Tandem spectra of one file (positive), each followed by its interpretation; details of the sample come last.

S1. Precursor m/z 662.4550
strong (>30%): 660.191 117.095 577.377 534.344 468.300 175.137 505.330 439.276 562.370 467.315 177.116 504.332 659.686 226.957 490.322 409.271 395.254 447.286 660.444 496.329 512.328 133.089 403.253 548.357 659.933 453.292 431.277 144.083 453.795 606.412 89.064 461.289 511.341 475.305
Best ion formula, uncertain: C34H64NO11+. This spectrum alone may not be enough to confirm it. RT = 11.3 min

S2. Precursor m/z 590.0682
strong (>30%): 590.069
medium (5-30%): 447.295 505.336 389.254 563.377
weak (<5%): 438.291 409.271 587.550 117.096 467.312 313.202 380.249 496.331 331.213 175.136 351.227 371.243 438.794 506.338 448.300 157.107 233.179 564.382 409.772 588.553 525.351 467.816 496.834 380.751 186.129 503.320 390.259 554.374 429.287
Likely inorganic or metal-containing ion. This scan alone may not settle the call. Estimated probability 0.78. RT = 10.1 min

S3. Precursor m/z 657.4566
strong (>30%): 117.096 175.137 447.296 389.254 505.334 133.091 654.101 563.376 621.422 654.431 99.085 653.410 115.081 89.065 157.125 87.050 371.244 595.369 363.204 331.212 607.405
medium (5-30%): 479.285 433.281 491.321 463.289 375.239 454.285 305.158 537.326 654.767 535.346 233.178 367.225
Best ion formula, uncertain: C34H66NaO10+. This spectrum alone may not be enough to confirm it. Much of the strong signal is not assigned to this ion. RT = 9.6 min

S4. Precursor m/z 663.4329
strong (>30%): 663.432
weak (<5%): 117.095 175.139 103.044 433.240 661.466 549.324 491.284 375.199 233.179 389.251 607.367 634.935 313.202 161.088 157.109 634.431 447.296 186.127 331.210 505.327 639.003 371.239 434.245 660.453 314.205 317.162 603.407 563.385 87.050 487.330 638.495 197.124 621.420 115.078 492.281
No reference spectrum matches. No formula scored well. Neutral losses: C2H2O to 621.420, C4H8 to 607.367. Fragments with one fitting formula: 157.109 C6H13N4O+. RT = 8.2 min

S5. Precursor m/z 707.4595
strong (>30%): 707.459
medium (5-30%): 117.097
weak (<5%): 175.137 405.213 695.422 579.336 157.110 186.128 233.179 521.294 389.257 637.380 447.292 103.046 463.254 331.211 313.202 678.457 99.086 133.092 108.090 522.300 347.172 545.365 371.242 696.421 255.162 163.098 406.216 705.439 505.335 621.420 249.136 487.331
Best ion formula, uncertain: C34H68NaO13+. This scan alone may not settle the call. RT = 8.1 min

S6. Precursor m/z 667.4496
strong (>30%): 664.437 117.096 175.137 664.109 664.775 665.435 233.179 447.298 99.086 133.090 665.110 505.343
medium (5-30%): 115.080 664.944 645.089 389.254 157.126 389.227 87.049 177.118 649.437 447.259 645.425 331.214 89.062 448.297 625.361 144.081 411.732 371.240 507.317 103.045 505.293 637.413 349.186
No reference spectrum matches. No formula scored well. Neutral losses: H2O to 649.437. Fragments with one fitting formula: 144.081 C10H10N+. RT = 9.0 min

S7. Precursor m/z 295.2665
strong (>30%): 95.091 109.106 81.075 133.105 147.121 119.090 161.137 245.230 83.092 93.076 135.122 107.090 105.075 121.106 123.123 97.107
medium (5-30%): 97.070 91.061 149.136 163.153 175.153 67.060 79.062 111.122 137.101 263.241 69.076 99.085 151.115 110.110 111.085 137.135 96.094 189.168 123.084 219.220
Best ion formula, uncertain: C19H35O2+. Much of the strong signal is not assigned to this ion. RT = 7.8 min

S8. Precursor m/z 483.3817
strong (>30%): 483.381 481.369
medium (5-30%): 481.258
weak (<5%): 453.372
Best ion formula, uncertain: C30H52NaO3+. This scan alone may not settle the call. RT = 8.2 min

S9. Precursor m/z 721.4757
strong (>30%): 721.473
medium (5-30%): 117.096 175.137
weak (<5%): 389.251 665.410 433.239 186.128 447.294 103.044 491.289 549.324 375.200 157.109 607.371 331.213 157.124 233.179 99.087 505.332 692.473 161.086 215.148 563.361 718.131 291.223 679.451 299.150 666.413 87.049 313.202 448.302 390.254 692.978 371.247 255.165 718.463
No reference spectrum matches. No formula scored well. Neutral losses: C4H8 to 665.410. Fragments with one fitting formula: 157.124 C9H17O2+. RT = 8.6 min

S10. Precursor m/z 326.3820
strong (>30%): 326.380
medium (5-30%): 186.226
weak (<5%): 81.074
Best ion formula, uncertain: C22H48N+. This scan alone may not settle the call. RT = 7.7 min

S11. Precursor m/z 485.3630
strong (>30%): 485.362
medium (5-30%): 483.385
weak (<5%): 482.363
The ion is C29H50NaO4+. Another ion of the same compound would help confirm this. RT = 8.3 min

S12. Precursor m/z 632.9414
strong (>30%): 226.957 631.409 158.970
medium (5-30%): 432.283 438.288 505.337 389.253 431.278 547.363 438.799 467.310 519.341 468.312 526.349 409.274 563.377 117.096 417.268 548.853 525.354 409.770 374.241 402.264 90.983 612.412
Likely inorganic or metal-containing ion. This scan alone may not settle the call. Estimated probability 0.73. RT = 11.9 min

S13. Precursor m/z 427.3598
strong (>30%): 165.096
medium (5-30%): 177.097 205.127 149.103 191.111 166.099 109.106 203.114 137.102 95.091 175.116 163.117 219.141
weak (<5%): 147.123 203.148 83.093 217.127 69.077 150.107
The ion is C29H47O2+. This scan alone may not settle the call. Much of the strong signal is not assigned to this ion. RT = 8.3 min

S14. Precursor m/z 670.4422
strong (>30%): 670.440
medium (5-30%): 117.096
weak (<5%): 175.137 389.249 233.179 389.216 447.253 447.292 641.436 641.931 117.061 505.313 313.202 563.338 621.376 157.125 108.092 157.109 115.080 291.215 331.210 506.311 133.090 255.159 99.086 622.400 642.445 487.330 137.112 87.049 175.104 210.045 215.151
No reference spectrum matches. No formula scored well. Neutral losses: CO to 642.445. Fragments with one fitting formula: 157.109 C6H13N4O+. RT = 8.4 min

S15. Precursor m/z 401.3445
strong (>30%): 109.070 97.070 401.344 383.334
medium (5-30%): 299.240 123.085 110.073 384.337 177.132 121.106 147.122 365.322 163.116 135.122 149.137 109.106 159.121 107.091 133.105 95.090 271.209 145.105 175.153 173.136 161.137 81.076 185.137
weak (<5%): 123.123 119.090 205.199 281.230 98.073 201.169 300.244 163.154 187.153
C27H45O2+; most likely C27H44O2 as [M+H]+. No structure assigned. Much of the strong signal is not assigned to this ion. RT = 8.2 min

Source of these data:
Organism: Mus musculus
Mass spectrometer: impact
Study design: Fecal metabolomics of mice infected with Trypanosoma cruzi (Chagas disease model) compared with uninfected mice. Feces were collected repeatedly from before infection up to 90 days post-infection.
Health: Chagas disease (infected)
Method: LC-MS C18 positive ESI, maXis Impact
Infection phase: post
Time: day 90 post-infection
Latitude and longitude as deposited: 32.84 N, 117.26 W
Material: feces
Treatment: Trypanosoma cruzi infection (CL+Luc)
Extract: 50% methanol
Tags: Chagas, fecal, Trypanosoma cruzi
MassIVE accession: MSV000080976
